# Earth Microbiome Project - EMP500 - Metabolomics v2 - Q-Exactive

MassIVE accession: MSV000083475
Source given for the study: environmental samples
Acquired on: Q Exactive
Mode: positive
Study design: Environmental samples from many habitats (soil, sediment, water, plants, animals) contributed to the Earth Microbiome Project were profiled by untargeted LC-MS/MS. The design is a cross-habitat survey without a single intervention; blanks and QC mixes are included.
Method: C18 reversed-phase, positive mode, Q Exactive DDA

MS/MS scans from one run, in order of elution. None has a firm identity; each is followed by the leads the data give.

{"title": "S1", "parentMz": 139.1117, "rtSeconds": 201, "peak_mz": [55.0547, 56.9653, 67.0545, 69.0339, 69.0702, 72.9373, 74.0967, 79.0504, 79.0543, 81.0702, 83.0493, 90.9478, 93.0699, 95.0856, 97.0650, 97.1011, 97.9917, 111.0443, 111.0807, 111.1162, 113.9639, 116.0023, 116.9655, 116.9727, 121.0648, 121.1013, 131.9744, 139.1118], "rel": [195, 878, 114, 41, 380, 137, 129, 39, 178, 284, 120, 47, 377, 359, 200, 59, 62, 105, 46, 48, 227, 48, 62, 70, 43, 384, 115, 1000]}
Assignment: Composition C9H15O+; not identified further.
Peaks: 55.0547 C4H7+ loss of C5H8O; 67.0545 C5H7+ loss of C4H8O; 69.0339 C4H5O+ loss of C5H10; 69.0702 C5H9+ loss of C4H6O; 79.0543 C6H7+ loss of C3H8O; 81.0702 C6H9+ loss of C3H6O; 83.0493 C5H7O+ loss of C4H8; 93.0699 C7H9+ loss of C2H6O; 95.0856 C7H11+ loss of C2H4O; 97.0650 C6H9O+ loss of C3H6; 97.1011 C7H13+ loss of C2H2O; 111.0807 C7H11O+ loss of C2H4; 111.1162 C8H15+ loss of CO; 121.1013 C9H13+ loss of H2O; 139.1118 precursor
Possible structures (probability): Trans,cis-2,6-Nonadienal, CCC=CCCC=CC=O as [M+H]+ (0.10); 4-Hydroxynonenal, CCCCCC(O)C=CC=O as [M+H-H2O]+ (0.05); 2-prop-2-enylcyclohexan-1-one, C=CCC1CCCCC1=O as [M+H]+ (0.03); not listed (0.82)

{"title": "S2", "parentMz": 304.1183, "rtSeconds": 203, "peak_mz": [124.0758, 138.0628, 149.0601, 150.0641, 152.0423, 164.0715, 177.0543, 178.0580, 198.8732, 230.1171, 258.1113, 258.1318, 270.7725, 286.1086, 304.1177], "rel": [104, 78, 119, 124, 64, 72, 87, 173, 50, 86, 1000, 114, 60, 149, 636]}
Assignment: Best ion formula, uncertain: C16H18NO5+.

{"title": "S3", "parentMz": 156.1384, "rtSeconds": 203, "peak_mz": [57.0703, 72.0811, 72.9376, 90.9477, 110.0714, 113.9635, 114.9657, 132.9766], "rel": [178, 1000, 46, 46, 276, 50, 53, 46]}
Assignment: Ion C9H18NO+, likely [M+H]+ of C9H17NO; structure open.
Peaks: 57.0703 C4H9+ loss of C5H9NO; 72.0811 C4H10N+ loss of C5H8O

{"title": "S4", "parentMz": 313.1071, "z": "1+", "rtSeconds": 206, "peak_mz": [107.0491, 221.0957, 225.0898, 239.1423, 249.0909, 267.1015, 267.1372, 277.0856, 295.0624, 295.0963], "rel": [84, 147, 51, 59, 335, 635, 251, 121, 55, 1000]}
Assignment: Ion C18H17O5+, likely [M+H]+ of C18H16O5; structure open.
Peaks: 107.0491 C7H7O+; 221.0957 C16H13O+ loss of C2H4O4; 249.0909 C17H13O2+ loss of CH2O2 + H2O; 267.1015 C17H15O3+ loss of CH2O2; 277.0856 C18H13O3+ loss of 2 H2O; 295.0963 C18H15O4+ loss of H2O

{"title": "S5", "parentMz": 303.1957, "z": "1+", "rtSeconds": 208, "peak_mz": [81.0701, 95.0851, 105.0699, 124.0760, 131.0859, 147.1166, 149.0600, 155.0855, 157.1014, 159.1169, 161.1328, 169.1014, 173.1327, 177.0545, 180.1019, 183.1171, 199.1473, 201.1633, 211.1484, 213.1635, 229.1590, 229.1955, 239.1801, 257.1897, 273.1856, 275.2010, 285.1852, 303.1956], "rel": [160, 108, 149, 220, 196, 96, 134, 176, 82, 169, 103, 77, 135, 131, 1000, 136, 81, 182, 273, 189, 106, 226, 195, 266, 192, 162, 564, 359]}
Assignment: Composition C19H27O3+; not identified further.
Peaks: 81.0701 C6H9+; 95.0851 C7H11+; 105.0699 C8H9+; 131.0859 C10H11+; 147.1166 C11H15+; 149.0600 C9H9O2+; 155.0855 C12H11+; 157.1014 C12H13+; 159.1169 C12H15+; 161.1328 C12H17+; 169.1014 C13H13+; 173.1327 C13H17+; 177.0545 C10H9O3+; 183.1171 C14H15+; 199.1473 C15H19+; 201.1633 C15H21+; 211.1484 C16H19+ loss of C3H8O3; 213.1635 C16H21+ loss of C3H6O3; 229.1590 C16H21O+ loss of C3H6O2; 229.1955 C17H25+ loss of C2H2O3; 239.1801 C18H23+ loss of CH2O2 + H2O; 257.1897 C18H25O+ loss of CH2O2; 273.1856 C18H25O2+ loss of CH2O; 275.2010 C18H27O2+ loss of CO; 285.1852 C19H25O2+ loss of H2O; 303.1956 precursor

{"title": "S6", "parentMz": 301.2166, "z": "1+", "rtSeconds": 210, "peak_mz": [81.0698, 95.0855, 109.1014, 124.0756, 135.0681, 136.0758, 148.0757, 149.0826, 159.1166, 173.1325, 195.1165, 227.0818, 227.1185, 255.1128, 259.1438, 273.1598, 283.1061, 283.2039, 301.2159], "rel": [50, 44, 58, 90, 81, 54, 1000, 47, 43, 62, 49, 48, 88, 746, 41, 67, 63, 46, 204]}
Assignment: Low-mass fragments fit 173.1325 C13H17+, 109.1014 C8H13+, 81.0698 C6H9+.

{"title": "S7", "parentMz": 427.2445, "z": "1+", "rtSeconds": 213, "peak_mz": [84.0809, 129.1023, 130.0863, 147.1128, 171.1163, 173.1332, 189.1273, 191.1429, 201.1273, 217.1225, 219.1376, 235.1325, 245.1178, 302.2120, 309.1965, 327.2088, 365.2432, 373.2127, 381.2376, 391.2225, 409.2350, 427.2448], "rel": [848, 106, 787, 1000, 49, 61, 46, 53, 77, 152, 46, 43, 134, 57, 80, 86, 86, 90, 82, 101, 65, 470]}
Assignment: Best ion formula, uncertain: C21H35N2O7+.
Peaks: 84.0809 C5H10N+; 129.1023 C6H13N2O+; 130.0863 C6H12NO2+; 147.1128 C6H15N2O2+; 171.1163 C13H15+; 173.1332 C13H17+; 189.1273 C13H17O+; 191.1429 C13H19O+; 201.1273 C14H17O+; 217.1225 C14H17O2+; 219.1376 C14H19O2+; 235.1325 C14H19O3+; 302.2120 C19H28NO2+; 309.1965 C20H25N2O+; 365.2432 C20H33N2O4+ loss of CH2O3; 373.2127 C21H29N2O4+ loss of 3 H2O; 381.2376 C20H33N2O5+ loss of CH2O2; 391.2225 C21H31N2O5+ loss of 2 H2O; 427.2448 precursor

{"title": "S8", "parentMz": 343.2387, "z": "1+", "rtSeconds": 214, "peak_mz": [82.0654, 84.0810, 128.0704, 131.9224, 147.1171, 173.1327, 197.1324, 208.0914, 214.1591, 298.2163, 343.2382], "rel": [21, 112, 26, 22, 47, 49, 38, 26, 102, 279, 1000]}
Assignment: Tentative formulas, best first: C21H31N2O2+ 0.51. If right, neutral C21H30N2O2, [M+H]+. Assuming C21H31N2O2+: main product ions: 298.2163 C20H28NO+, 214.1591 C15H20N+, 197.1324 C15H17+, 173.1327 C13H17+, 147.1171 C11H15+, 128.0704 C6H10NO2+, 84.0810 C5H10N+, 82.0654 C5H8N+. Losses from the precursor: CH3NO to 298.2163.
